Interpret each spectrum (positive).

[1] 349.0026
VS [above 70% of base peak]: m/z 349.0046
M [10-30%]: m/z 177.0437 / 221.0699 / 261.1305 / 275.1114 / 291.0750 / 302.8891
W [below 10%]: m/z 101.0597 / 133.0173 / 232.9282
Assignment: Ion formula probably C11H10N4NaO4S2+. Another ion of the same compound would help confirm this. Retention 95 s.

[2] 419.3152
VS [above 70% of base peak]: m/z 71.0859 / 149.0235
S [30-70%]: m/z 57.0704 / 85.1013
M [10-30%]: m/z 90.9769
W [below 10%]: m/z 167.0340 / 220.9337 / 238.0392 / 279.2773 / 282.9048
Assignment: Candidate ion formulas, none certain: C26H43O4+ (69% of fragment height). Top candidate: [M+H]+ of C26H42O4. Under C26H43O4+: main product ions: 149.0235 C8H5O3+, 85.1013 C6H13+, 71.0859 C5H11+, 57.0704 C4H9+. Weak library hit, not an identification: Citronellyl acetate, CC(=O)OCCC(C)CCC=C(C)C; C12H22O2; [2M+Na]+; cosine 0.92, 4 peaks. Retention 100 s.

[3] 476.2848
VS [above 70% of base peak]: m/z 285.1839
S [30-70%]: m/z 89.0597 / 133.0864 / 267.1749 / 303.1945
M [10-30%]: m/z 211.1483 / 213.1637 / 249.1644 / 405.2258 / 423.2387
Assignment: Fragments with one fitting formula: 89.0597 C4H9O2+. Often a marker: 89.0597 (polyethylene glycol unit); isomers are possible. Retention 104 s.

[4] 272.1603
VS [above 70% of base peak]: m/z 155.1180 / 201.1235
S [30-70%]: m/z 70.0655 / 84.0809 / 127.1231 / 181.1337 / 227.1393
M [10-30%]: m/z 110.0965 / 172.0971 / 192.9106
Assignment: Ion formula probably C12H22N3O4+. Confidence 0.76. Retention 113 s.
Peak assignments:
- m/z 227.1393 C11H19N2O3+ loss of CH3NO
- m/z 201.1235 C9H17N2O3+ loss of C3H5NO
- m/z 181.1337 C10H17N2O+ loss of C2H5NO3
- m/z 172.0971 C8H14NO3+
- m/z 155.1180 C8H15N2O+
- m/z 127.1231 C7H15N2+
- m/z 110.0965 C7H12N+
- m/z 84.0809 C5H10N+
- m/z 70.0655 C4H8N+

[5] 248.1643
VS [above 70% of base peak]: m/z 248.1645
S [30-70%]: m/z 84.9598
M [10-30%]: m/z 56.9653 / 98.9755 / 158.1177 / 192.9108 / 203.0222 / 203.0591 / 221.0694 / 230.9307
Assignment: Ion formula probably C15H22NO2+. Some main peaks are unassigned, so the spectrum may be mixed. Retention 114 s.

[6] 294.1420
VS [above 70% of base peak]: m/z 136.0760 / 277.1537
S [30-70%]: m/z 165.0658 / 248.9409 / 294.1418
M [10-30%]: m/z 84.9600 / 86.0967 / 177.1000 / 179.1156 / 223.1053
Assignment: Ion formula probably C12H21N3NaO4+. Another ion of the same compound would help confirm this. Confidence 0.73. Retention 115 s.
Peak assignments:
- m/z 294.1418 C12H21N3NaO4+ (precursor)
- m/z 223.1053 C9H16N2NaO3+ loss of C3H5NO
- m/z 179.1156 C8H16N2NaO+
- m/z 177.1000 C8H14N2NaO+
- m/z 165.0658 C8H9N2O2+
- m/z 136.0760 C8H10NO+
- m/z 86.0967 C5H12N+

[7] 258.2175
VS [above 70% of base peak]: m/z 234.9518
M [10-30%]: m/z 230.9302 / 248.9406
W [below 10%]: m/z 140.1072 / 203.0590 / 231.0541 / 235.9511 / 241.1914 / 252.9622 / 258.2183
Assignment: Ion formula C13H28N3O2+; adduct and structure open. A better scan would help confirm this. Some main peaks are unassigned, so the spectrum may be mixed. Retention 117 s.

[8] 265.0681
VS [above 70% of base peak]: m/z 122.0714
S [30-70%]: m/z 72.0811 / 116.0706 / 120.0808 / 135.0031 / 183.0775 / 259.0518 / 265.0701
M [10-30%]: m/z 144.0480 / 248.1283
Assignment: Fragments with one fitting formula: 122.0714 C6H8N3+, 116.0706 C5H10NO2+, 72.0811 C4H10N+. Retention 119 s.

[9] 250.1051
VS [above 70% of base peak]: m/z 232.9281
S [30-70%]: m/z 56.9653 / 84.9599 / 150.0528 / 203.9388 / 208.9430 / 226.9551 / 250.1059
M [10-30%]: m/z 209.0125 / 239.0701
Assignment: Ion formula probably C11H17NNaO4+. Another ion of the same compound would help confirm this. Retention 121 s.

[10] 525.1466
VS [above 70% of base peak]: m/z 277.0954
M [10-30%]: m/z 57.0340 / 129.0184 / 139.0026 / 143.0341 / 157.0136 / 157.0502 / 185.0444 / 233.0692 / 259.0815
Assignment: Fragments with one fitting formula: 157.0136 C6H5O5+, 143.0341 C6H7O4+, 129.0184 C5H5O4+, 57.0340 C3H5O+. Candidate ion formulas, none certain: C21H25N4O12+ (97% of fragment height). Retention 122 s.

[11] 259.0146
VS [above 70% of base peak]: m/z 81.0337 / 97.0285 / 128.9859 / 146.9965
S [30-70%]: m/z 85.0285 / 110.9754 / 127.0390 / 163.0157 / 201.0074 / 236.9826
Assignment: Unassigned. Retention 133 s.

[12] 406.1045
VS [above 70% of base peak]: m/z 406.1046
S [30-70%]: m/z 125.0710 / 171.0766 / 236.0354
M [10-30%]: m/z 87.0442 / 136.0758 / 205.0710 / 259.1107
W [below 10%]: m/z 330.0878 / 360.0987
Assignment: Precursor loses CH2O2 to 360.0987. Candidate ion formulas, none certain: C16H19F3N3O4S+ (94% of fragment height); C21H16N3O6+ (88% of fragment height); C16H21N3NaO6S+ (94% of fragment height). Top candidate: [M+H]+ of C16H18F3N3O4S. Under C16H19F3N3O4S+: assigned ions: 360.0987 C15H17F3N3O2S+, 330.0878 C14H15F3N3OS+, 259.1107 C11H19N2O3S+, 136.0758 C8H10NO+, 125.0710 C6H9N2O+, 87.0442 C4H7O2+. Retention 136 s.

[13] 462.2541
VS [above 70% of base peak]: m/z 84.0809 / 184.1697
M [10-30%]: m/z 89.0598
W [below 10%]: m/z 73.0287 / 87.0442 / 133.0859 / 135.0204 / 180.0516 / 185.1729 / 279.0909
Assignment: Fragments with one fitting formula: 89.0598 C4H9O2+, 87.0442 C4H7O2+, 84.0809 C5H10N+. Often a marker: 84.0809 (lysine or pipecolate immonium); isomers are possible. Retention 138 s.

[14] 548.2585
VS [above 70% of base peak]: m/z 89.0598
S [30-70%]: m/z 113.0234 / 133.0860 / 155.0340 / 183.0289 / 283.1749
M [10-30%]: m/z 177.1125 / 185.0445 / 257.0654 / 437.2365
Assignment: Fragments with one fitting formula: 113.0234 C5H5O3+, 89.0598 C4H9O2+. Often a marker: 89.0598 (polyethylene glycol unit); isomers are possible. Retention 142 s.

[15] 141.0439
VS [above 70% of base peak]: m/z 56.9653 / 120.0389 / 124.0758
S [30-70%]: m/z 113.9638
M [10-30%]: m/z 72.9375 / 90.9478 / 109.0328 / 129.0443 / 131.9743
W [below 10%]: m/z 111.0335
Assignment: Not annotated. Retention 143 s.

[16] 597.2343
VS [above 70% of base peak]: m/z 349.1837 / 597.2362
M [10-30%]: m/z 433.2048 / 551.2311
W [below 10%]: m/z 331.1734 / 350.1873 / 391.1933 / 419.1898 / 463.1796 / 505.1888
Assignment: Candidate ion formulas, none certain: C27H42NaO11S+ (96% of fragment height); C33H33N4O7+ (98% of fragment height). Retention 147 s.

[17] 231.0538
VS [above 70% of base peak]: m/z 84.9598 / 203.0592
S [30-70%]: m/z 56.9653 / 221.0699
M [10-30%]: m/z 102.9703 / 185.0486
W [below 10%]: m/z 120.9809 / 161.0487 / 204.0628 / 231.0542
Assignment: Probably not a sample metabolite as such: calcium adduct ion, CaC9H14NO2Na+. Confidence 0.64. Retention 148 s.

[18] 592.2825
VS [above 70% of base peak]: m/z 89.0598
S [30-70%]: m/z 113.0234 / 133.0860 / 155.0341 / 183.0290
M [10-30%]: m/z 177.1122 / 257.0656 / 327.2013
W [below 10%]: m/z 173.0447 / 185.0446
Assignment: Ion formula probably C23H46NO16+. A better scan would help confirm this. Confidence 0.57. Retention 149 s.
Peak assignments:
- m/z 327.2013 C14H31O8+
- m/z 257.0656 C11H13O7+
- m/z 185.0446 C8H9O5+
- m/z 183.0290 C8H7O5+
- m/z 177.1122 C8H17O4+
- m/z 173.0447 C7H9O5+
- m/z 155.0341 C7H7O4+
- m/z 113.0234 C5H5O3+
- m/z 89.0598 C4H9O2+

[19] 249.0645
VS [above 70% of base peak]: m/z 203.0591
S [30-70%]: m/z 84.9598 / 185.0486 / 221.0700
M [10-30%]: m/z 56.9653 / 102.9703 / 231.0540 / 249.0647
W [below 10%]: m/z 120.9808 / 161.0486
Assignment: Precursor loses H2O to 231.0540, CO to 221.0700, CH2O2 to 203.0591, CH2O2 + H2O to 185.0486. Retention 150 s.

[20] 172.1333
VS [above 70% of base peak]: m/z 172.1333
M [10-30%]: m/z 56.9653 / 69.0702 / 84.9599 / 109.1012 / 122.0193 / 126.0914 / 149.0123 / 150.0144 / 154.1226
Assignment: Ion formula C9H18NO2+; adduct and structure open. Confidence 0.91. Retention 151 s.
Peak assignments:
- m/z 172.1333 C9H18NO2+ (precursor)
- m/z 154.1226 C9H16NO+ loss of H2O
- m/z 126.0914 C7H12NO+ loss of C2H6O
- m/z 109.1012 C8H13+ loss of CH5NO2
- m/z 69.0702 C5H9+

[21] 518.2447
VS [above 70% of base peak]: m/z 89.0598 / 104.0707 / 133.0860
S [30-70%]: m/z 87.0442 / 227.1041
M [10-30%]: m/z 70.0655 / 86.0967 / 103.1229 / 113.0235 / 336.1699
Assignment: Fragments with one fitting formula: 113.0235 C5H5O3+, 104.0707 C4H10NO2+, 103.1229 C5H15N2+, 89.0598 C4H9O2+, 87.0442 C4H7O2+, 86.0967 C5H12N+, 70.0655 C4H8N+. Often a marker: 89.0598 (polyethylene glycol unit), 86.0967 (leucine or isoleucine immonium), 70.0655 (proline immonium); isomers are possible. Retention 154 s.

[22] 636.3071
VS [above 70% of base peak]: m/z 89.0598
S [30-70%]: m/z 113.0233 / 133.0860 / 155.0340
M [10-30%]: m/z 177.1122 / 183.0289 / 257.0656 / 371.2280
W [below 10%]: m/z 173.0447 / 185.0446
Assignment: Fragments with one fitting formula: 113.0233 C5H5O3+, 89.0598 C4H9O2+. Often a marker: 89.0598 (polyethylene glycol unit); isomers are possible. Retention 157 s.

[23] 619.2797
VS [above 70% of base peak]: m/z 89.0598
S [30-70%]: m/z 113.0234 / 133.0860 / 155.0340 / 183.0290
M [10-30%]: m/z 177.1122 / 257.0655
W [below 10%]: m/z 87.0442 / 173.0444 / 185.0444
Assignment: Fragments with one fitting formula: 113.0234 C5H5O3+, 89.0598 C4H9O2+, 87.0442 C4H7O2+. Often a marker: 89.0598 (polyethylene glycol unit); isomers are possible. Retention 158 s.

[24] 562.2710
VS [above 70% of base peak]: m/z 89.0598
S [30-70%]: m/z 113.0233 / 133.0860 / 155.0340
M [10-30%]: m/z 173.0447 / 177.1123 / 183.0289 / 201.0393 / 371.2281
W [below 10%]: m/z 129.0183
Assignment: Ion C23H40N5O11+, likely [M+H]+ of C23H39N5O11; structure open. A better scan would help confirm this. Confidence 0.73. Retention 160 s.
Peak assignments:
- m/z 201.0393 C8H9O6+
- m/z 183.0289 C8H7O5+
- m/z 177.1123 C8H17O4+
- m/z 173.0447 C7H9O5+
- m/z 155.0340 C7H7O4+
- m/z 129.0183 C5H5O4+
- m/z 113.0233 C5H5O3+
- m/z 89.0598 C4H9O2+

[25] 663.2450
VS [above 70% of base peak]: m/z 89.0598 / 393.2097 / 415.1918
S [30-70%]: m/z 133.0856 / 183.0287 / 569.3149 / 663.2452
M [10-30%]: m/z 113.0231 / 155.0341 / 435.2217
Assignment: Fragments with one fitting formula: 155.0341 C7H7O4+, 113.0231 C5H5O3+, 89.0598 C4H9O2+. Often a marker: 89.0598 (polyethylene glycol unit); isomers are possible. Retention 161 s.

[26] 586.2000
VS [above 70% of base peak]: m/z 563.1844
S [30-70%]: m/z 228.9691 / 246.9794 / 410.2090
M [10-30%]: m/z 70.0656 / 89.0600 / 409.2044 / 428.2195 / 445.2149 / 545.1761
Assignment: Fragments with one fitting formula: 89.0600 C4H9O2+, 70.0656 C4H8N+. Often a marker: 89.0600 (polyethylene glycol unit), 70.0656 (proline immonium); isomers are possible. Retention 162 s.

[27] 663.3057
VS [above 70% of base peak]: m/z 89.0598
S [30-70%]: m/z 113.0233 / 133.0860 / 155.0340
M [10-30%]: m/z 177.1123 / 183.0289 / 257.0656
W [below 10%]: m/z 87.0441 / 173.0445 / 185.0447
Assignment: Fragments with one fitting formula: 113.0233 C5H5O3+, 89.0598 C4H9O2+, 87.0441 C4H7O2+. Often a marker: 89.0598 (polyethylene glycol unit); isomers are possible. Retention 165 s.

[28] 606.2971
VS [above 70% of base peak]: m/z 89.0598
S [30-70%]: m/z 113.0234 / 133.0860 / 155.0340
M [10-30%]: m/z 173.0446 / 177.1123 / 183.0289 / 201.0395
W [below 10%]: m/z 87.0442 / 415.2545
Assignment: [M+NH4]+ of C24H44O16; a weak lead is COCC1OC(OC2C(COC)OC(OC3C(COC)OC(O)C(OC)C3O)C(OC)C2O)C(OC)C(O)C1O or something close to it. Class: Organooxygen compounds. A better scan would help confirm this. Confidence 0.50. Retention 168 s.
Chance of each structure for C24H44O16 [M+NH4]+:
- COCC1OC(OC2C(COC)OC(OC3C(COC)OC(O)C(OC)C3O)C(OC)C2O)C(OC)C(O)C1O: 0.31
- COC1C(O)OC(CO)C(OC2OC(CO)C(OC3OC(CO)C(O)C(OC)C3OC)C(OC)C2OC)C1OC: 0.05
- COCC1OC(OC2C(COC)OC(OC3C(COC)OC(O)C(O)C3OC)C(O)C2OC)C(O)C(OC)C1O: 0.05
- other: 0.59
Peak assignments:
- m/z 415.2545 C18H39O10+
- m/z 201.0395 C8H9O6+
- m/z 183.0289 C8H7O5+
- m/z 177.1123 C8H17O4+
- m/z 173.0446 C7H9O5+
- m/z 155.0340 C7H7O4+
- m/z 113.0234 C5H5O3+
- m/z 89.0598 C4H9O2+
- m/z 87.0442 C4H7O2+

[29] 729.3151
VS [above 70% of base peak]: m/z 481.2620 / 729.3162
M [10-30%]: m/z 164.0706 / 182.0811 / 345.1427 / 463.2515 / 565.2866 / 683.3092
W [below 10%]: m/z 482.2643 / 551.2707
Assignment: Precursor loses CH2O2 to 683.3092. Retention 170 s.

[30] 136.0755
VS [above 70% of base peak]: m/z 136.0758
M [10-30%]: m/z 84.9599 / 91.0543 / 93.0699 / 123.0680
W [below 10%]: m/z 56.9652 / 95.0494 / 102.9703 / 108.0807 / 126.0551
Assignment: Ion formula C8H10NO+; adduct and structure open. Confidence 0.94. Retention 171 s.
Peak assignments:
- m/z 136.0758 C8H10NO+ (precursor)
- m/z 123.0680 C7H9NO+•
- m/z 108.0807 C7H10N+ loss of CO
- m/z 95.0494 C6H7O+ loss of C2H3N
- m/z 93.0699 C7H9+ loss of HNCO
- m/z 91.0543 C7H7+ loss of CH3NO

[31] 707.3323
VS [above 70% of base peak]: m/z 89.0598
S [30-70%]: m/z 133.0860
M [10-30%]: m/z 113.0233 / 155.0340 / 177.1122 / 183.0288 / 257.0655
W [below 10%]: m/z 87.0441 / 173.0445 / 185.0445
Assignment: Candidate ion formulas, none certain: C29H55O19+ (100% of fragment height). Top candidate: [M+H]+ of C29H54O19. Under C29H55O19+: main product ions: 257.0655 C11H13O7+, 185.0445 C8H9O5+, 183.0288 C8H7O5+, 177.1122 C8H17O4+, 173.0445 C7H9O5+, 155.0340 C7H7O4+, 113.0233 C5H5O3+, 89.0598 C4H9O2+, 87.0441 C4H7O2+. Retention 172 s.

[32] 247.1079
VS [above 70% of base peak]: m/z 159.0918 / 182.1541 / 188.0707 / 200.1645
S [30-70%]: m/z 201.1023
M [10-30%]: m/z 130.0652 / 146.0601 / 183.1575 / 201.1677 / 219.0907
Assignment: Ion formula C13H15N2O3+; adduct and structure open. Another ion of the same compound would help confirm this. Confidence 0.96. Retention 174 s.
Peak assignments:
- m/z 201.1023 C12H13N2O+ loss of CH2O2
- m/z 188.0707 C11H10NO2+ loss of C2H5NO
- m/z 159.0918 C10H11N2+ loss of C3H4O3
- m/z 146.0601 C9H8NO+
- m/z 130.0652 C9H8N+

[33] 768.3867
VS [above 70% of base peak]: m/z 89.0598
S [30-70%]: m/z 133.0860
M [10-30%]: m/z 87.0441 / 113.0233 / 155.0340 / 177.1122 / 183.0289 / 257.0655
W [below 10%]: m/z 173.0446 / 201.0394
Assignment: Fragments with one fitting formula: 113.0233 C5H5O3+, 89.0598 C4H9O2+, 87.0441 C4H7O2+. Often a marker: 89.0598 (polyethylene glycol unit); isomers are possible. Retention 176 s.

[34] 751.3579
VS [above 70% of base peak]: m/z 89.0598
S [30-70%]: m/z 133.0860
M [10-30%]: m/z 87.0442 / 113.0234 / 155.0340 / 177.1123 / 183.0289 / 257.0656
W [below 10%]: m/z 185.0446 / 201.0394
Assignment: Fragments with one fitting formula: 155.0340 C7H7O4+, 113.0234 C5H5O3+, 89.0598 C4H9O2+, 87.0442 C4H7O2+. Often a marker: 89.0598 (polyethylene glycol unit); isomers are possible. Candidate ion formulas, none certain: C31H59O20+ (100% of fragment height). Retention 177 s.

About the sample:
Organism or sample type: Homo sapiens
Mass spectrometer: Q Exactive
Study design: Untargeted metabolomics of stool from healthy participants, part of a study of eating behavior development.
Run details: material: stool; extract: ethanol-water (9:1); method: C18 RP-UHPLC, Q Exactive, positive mode; clinical group: healthy
Title: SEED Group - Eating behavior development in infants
